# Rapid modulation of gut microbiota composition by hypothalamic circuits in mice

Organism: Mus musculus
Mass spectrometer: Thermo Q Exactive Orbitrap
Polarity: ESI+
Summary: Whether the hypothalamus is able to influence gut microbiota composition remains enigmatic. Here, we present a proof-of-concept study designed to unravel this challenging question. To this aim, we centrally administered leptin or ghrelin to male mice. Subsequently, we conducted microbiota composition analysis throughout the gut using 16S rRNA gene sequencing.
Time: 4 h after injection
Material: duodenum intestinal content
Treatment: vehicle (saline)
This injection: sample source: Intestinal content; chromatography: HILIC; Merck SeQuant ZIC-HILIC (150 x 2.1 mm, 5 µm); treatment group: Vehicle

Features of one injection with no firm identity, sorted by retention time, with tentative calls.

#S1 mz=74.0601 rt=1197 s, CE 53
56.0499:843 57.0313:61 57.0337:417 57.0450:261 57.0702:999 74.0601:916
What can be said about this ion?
Ion C3H8NO+, likely [M+H]+ of C3H7NO; structure open. The spectrum may be mixed.
Possible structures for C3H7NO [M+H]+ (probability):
  Propanamide, CCC(N)=O (0.08)
  Aminoacetone, CC(=O)CN (0.08)
  3-Aminopropanal, NCCC=O (0.06)
  2-aminocyclopropan-1-ol, NC1CC1O (0.03)
  none of these (0.75)
Peaks:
  56.0499 = C3H6N+ (loss of H2O)
  57.0337 = C3H5O+ (loss of NH3)
  74.0601 = C3H8NO+ (precursor)

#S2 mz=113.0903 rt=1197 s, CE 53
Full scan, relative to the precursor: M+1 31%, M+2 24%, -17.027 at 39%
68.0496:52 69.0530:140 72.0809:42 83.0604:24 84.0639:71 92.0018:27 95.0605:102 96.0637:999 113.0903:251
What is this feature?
Ion formula C5H10N3+; adduct and structure open. What was isolated is the M+1 isotope of that ion.

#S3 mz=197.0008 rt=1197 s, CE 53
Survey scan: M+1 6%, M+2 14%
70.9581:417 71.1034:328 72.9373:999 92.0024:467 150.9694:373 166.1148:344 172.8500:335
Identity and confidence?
Reads as inorganic or metal-containing ion.

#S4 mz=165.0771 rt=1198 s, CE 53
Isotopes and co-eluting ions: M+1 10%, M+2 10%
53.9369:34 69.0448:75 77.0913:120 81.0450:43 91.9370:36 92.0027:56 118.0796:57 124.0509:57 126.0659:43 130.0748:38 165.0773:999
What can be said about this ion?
Best ion formula, uncertain: C7H9N4O+.

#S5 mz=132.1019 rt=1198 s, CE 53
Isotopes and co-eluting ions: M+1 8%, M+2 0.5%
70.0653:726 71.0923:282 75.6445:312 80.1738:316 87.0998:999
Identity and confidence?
Ion formula C6H14NO2+; adduct and structure open. Much of the strong signal is not assigned to this ion.

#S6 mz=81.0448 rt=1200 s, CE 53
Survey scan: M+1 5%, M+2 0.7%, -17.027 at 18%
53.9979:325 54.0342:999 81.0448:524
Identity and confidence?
Ion C4H5N2+, likely [M+H]+ of C4H4N2; structure open.
Possible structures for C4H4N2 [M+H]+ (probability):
  Pyrimidine, c1cncnc1 (0.20)
  Pyrazine, c1cnccn1 (0.20)
  Pyridazine, c1ccnnc1 (0.07)
  none of these (0.53)
Peaks:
  54.0342 = C3H4N+ (loss of HCN)
  81.0448 = C4H5N2+ (precursor)

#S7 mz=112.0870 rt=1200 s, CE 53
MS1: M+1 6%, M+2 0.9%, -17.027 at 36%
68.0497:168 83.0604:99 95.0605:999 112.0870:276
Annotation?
Likely Histamine, NCCc1c[nH]cn1 (C5H9N3, [M+H]+). Likely class: Organonitrogen compounds.
Possible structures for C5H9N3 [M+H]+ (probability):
  Histamine, NCCc1c[nH]cn1 (0.82)
  none of these (0.18)
Peaks:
  68.0497 = C4H6N+ (loss of CH4N2)
  83.0604 = C4H7N2+ (loss of CH3N)
  95.0605 = C5H7N2+ (loss of NH3)
  112.0870 = C5H10N3+ (precursor)

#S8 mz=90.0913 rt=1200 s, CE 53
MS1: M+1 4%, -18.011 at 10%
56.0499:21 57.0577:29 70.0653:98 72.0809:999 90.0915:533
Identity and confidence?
Likely Dimethylethanolamine, CN(C)CCO (C4H11NO, [M+H]+).
Possible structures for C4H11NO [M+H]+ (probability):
  Dimethylethanolamine, CN(C)CCO (0.77)
  none of these (0.23)
Peaks:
  72.0809 = C4H10N+ (loss of H2O)
  90.0915 = C4H12NO+ (precursor)

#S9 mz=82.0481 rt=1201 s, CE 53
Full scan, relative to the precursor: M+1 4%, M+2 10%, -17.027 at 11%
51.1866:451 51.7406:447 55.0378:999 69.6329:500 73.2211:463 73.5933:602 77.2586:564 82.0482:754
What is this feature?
Ion formula C4H5N2+; adduct and structure open. What was isolated is the M+1 isotope of that ion.

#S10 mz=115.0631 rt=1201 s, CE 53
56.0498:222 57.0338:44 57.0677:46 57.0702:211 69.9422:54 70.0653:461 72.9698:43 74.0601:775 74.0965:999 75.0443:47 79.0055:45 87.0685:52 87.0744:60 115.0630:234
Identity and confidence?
Low-mass fragments fit 74.0601 C3H8NO+, 70.0653 C4H8N+, 57.0702 C4H9+, 56.0498 C3H6N+. Often a marker: 70.0653 (proline immonium); isomers are possible. The spectrum may be mixed.

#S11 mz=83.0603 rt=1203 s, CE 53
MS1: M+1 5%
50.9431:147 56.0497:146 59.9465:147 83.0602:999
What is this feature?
Ion C4H7N2+, likely [M+H]+ of C4H6N2; structure open.

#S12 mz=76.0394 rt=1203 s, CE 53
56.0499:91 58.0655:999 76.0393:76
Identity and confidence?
Ion formula C2H6NO2+; adduct and structure open. Much of the strong signal is not assigned to this ion.

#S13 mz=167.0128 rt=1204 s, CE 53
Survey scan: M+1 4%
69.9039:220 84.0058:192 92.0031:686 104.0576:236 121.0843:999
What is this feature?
Reads as inorganic or metal-containing ion. This scan alone may not settle the call.

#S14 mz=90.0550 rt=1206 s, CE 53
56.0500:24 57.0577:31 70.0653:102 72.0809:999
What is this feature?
Ion formula C3H8NO2+; adduct and structure open. Much of the strong signal is not assigned to this ion. The spectrum may be mixed.

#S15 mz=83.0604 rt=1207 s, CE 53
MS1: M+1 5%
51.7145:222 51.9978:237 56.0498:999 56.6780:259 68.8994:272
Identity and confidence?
Ion C4H7N2+, likely [M+H]+ of C4H6N2; structure open.
Possible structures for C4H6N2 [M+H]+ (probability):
  Fomepizole, Cc1cn[nH]c1 (0.38)
  1-Methylimidazole, Cn1ccnc1 (0.13)
  4-methylimidazole, Cc1cnc[nH]1 (0.05)
  none of these (0.44)
Peaks:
  56.0498 = C3H6N+ (loss of HCN)

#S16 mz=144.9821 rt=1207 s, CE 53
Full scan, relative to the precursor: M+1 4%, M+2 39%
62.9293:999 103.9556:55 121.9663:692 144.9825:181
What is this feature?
Reads as inorganic or metal-containing ion.

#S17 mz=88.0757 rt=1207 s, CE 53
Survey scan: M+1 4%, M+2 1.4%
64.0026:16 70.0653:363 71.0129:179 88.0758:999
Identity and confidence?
Ion C4H10NO+, likely [M+H]+ of C4H9NO; structure open.
Possible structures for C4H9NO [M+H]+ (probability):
  2-(1-Aziridinyl)ethanol, OCCN1CC1 (0.26)
  2-aminobut-3-en-2-ol, C=CC(C)(N)O (0.05)
  3-aminobut-3-en-2-ol, C=C(N)C(C)O (0.04)
  none of these (0.65)
Peaks:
  70.0653 = C4H8N+ (loss of H2O)
  88.0758 = C4H10NO+ (precursor)

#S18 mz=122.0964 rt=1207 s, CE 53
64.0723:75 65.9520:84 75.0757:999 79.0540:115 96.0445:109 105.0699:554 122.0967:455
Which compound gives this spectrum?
Ion formula C8H12N+; adduct and structure open. The spectrum may be mixed.

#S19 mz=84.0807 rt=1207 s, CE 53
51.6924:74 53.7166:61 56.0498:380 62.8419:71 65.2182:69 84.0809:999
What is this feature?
Ion formula C5H10N+; adduct and structure open. This scan alone may not settle the call. The spectrum may be mixed.
Possible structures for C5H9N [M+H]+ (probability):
  Pentanenitrile, CCCCC#N (0.13)
  2-Methylbutyronitrile, CCC(C)C#N (0.04)
  none of these (0.83)
Peaks:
  56.0498 = C3H6N+ (loss of C2H4)
  84.0809 = C5H10N+ (precursor)

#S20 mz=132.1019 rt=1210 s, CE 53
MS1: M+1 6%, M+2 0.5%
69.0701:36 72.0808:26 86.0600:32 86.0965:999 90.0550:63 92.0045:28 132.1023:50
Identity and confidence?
[M+H]+ of C6H13NO2; a weak lead is Leucine, CC(C)CC(N)C(=O)O or something close to it.
Possible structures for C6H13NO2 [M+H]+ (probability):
  Leucine, CC(C)CC(N)C(=O)O (0.54)
  Isoleucine, CCC(C)C(N)C(=O)O (0.06)
  none of these (0.40)
Peaks:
  86.0965 = C5H12N+ (loss of CH2O2)
  90.0550 = C3H8NO2+ (loss of C3H6)
  132.1023 = C6H14NO2+ (precursor)

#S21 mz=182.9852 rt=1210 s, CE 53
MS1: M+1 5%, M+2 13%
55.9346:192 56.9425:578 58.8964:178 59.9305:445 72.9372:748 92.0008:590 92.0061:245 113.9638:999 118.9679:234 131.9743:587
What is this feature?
Reads as inorganic or metal-containing ion.

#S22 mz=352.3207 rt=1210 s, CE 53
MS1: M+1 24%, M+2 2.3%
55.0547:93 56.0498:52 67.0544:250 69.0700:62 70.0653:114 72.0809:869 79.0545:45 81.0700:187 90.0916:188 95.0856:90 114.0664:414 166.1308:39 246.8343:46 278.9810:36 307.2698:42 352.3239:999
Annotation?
Low-mass fragments fit 114.0664 C4H8N3O+, 95.0856 C7H11+, 90.0916 C4H12NO+, 81.0700 C6H9+, 79.0545 C6H7+, 72.0809 C4H10N+, 70.0653 C4H8N+, 69.0700 C5H9+, 67.0544 C5H7+, 56.0498 C3H6N+, 55.0547 C4H7+.
